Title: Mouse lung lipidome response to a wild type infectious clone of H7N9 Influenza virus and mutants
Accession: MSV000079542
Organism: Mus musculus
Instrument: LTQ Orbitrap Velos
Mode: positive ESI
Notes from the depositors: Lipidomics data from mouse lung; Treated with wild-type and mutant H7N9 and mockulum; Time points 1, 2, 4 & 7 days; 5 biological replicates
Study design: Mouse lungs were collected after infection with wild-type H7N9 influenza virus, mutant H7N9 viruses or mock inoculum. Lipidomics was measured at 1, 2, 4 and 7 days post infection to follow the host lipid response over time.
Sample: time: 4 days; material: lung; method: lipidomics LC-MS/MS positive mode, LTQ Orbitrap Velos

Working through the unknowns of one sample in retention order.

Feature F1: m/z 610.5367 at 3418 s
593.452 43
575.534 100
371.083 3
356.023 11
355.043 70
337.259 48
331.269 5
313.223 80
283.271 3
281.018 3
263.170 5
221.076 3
The ion is C37H72NO5+. This scan alone may not settle the call. Some main peaks are unassigned, so the spectrum may be mixed.

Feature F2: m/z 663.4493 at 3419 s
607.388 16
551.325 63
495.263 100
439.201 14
[M+H]+ of C42H63O4P, probably Tris(2,4-di-tert-butylphenyl)phosphate, CC(C)(C)c1ccc(OP(=O)(Oc2ccc(C(C)(C)C)cc2C(C)(C)C)Oc2ccc(C(C)(C)C)cc2C(C)(C)C)c(C(C)(C)C)c1. Estimated probability 0.80.
Candidates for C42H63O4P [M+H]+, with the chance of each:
Tris(2,4-di-tert-butylphenyl)phosphate, CC(C)(C)c1ccc(OP(=O)(Oc2ccc(C(C)(C)C)cc2C(C)(C)C)Oc2ccc(C(C)(C)C)cc2C(C)(C)C)c(C(C)(C)C)c1 (80%)
tris(3,5-ditert-butylphenyl) phosphate, CC(C)(C)c1cc(OP(=O)(Oc2cc(C(C)(C)C)cc(C(C)(C)C)c2)Oc2cc(C(C)(C)C)cc(C(C)(C)C)c2)cc(C(C)(C)C)c1 (4%)
none of these (16%)
Fragment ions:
439.201 C26H32O4P+
495.263 C30H40O4P+
551.325 C34H48O4P+
607.388 C38H56O4P+ (loss of C4H8)

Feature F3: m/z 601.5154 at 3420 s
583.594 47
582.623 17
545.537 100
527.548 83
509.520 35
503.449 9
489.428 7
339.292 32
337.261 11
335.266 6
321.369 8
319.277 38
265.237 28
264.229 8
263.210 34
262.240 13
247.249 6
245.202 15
Tentative composition C39H69O4+. Some main peaks are unassigned, so the spectrum may be mixed.

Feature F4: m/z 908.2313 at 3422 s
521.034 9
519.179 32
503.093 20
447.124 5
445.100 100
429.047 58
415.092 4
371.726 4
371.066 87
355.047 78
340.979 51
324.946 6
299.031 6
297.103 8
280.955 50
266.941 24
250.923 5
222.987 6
Likely siloxane background ion. This scan alone may not settle the call. Estimated probability 0.93.

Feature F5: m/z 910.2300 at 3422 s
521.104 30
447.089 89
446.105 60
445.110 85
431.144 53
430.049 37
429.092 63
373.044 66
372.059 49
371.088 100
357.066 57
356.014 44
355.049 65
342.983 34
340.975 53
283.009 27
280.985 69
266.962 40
Likely siloxane background ion. This scan alone may not settle the call. Estimated probability 0.93.

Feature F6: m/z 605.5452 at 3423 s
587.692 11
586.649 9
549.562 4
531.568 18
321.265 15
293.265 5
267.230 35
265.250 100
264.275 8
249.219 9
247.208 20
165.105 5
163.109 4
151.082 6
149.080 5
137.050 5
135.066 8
Tentative composition C39H73O4+. This scan alone may not settle the call.

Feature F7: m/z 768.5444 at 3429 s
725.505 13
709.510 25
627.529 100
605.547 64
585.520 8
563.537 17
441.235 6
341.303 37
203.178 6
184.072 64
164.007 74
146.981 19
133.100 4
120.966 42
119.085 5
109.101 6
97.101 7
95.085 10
Tentative composition C41H80NNaO8P+. This scan alone may not settle the call. Estimated probability 0.62.
Fragment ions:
95.085 C7H11+
97.101 C7H13+
109.101 C8H13+
119.085 C9H11+
133.100 C10H13+
146.981 C2H5NaO4P+
164.007 C2H8NNaO4P+
203.178 C15H23+
341.303 C21H41O3+
441.235 C21H39NaO6P+
627.529 C39H72NaO4+
709.510 C39H75NaO7P+ (loss of C2H5NO)
725.505 C39H75NaO8P+ (loss of C2H5N)

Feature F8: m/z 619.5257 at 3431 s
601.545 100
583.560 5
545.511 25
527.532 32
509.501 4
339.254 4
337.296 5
Likely inorganic or metal-containing ion. Estimated probability 0.80.

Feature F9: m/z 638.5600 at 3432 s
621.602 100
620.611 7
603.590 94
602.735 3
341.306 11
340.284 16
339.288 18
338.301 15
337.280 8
Likely inorganic or metal-containing ion. This scan alone may not settle the call. Estimated probability 0.73.

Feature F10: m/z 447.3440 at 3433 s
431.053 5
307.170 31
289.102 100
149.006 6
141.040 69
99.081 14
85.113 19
Tentative composition C28H47O4+. This scan alone may not settle the call. Some main peaks are unassigned, so the spectrum may be mixed.

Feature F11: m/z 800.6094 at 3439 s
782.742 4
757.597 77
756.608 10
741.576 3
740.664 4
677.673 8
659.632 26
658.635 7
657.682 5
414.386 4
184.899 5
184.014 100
Tentative composition C45H87NO8P+. This scan alone may not settle the call.

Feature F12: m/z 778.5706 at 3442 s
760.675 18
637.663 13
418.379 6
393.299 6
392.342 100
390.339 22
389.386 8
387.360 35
The ion is C45H81NO7P+. This scan alone may not settle the call. Estimated probability 0.98.
Fragment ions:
387.360 C27H47O+
393.299 C24H41O4+

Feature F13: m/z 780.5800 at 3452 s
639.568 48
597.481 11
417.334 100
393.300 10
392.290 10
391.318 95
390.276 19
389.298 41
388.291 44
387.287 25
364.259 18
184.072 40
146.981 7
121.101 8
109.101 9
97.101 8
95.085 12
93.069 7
By mass alone: 121.101 C9H13+, 109.101 C8H13+, 97.101 C7H13+, 95.085 C7H11+, 93.069 C7H9+. Formula: undetermined. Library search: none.

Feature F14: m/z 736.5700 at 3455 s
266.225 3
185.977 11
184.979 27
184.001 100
Candidate ion formulas, none certain: C40H84NO6P2+, score 0.15. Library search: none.

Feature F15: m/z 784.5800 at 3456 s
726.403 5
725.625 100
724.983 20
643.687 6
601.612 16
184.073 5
Tentative composition C44H83NO8P+. This scan alone may not settle the call. Some main peaks are unassigned, so the spectrum may be mixed.

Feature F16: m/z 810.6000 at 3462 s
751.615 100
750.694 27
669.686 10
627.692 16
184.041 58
Tentative composition C46H85NO8P+. This scan alone may not settle the call. Some main peaks are unassigned, so the spectrum may be mixed.

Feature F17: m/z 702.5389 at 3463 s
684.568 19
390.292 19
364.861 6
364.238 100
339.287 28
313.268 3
The ion is C39H77NO7P+. Likely class: Glycerophospholipids. This scan alone may not settle the call. Estimated probability 0.97.
Fragment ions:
339.287 C21H39O3+

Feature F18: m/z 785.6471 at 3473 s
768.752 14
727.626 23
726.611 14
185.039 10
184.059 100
Tentative composition C45H90N2O6P+.

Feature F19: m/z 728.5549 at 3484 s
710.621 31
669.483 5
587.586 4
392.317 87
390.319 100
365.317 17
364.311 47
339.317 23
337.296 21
Tentative composition C41H79NO7P+. Likely class: Glycerophospholipids. This scan alone may not settle the call. Estimated probability 0.74.
Fragment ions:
669.483 C38H70O7P+ (loss of C3H9N)

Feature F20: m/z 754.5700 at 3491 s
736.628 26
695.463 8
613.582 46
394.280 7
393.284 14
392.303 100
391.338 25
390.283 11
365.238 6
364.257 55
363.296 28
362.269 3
Tentative composition C43H81NO7P+. This scan alone may not settle the call.

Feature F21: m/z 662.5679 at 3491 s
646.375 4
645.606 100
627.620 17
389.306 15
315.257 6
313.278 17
Tentative composition C41H76NO5+. Some main peaks are unassigned, so the spectrum may be mixed.

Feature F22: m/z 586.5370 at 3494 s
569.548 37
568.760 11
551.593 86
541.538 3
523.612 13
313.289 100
Tentative composition C35H72NO5+. This scan alone may not settle the call. Some main peaks are unassigned, so the spectrum may be mixed.

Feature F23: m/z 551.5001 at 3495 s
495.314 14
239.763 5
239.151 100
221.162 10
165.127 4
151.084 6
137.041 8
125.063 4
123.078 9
The ion is C35H67O4+. This scan alone may not settle the call.

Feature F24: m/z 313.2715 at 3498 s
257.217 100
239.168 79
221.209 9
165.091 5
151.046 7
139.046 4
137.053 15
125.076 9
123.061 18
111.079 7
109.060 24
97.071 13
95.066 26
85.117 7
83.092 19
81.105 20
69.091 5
The ion is C19H37O3+. This scan alone may not settle the call. Some main peaks are unassigned, so the spectrum may be mixed.

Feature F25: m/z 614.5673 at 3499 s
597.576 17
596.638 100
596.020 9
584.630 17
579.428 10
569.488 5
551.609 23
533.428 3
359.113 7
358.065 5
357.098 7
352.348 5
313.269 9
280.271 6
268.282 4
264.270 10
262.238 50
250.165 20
Tentative composition C37H76NO5+. Some main peaks are unassigned, so the spectrum may be mixed.
